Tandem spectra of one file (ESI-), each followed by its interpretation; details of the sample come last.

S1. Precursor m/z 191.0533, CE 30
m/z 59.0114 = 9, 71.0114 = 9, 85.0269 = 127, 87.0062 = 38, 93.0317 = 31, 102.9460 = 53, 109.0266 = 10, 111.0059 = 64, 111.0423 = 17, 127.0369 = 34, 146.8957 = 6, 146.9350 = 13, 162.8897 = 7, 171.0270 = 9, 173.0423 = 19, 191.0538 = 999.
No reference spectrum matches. No confident formula. Precursor loses H2O to 173.0423, CH2O2 + H2O to 127.0369.

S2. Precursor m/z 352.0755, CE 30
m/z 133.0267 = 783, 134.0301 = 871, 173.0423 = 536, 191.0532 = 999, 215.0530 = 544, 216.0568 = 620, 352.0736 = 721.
Best ion formula, uncertain: C16H15O9-. The selected precursor is its M+1 isotope peak.

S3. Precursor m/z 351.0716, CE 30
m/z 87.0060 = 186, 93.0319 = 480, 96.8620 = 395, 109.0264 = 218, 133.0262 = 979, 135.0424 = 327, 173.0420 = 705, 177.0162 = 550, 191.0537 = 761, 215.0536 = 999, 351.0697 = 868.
Best ion formula, uncertain: C16H15O9-. A better scan would help confirm this. Some main peaks are unassigned, so the spectrum may be mixed.
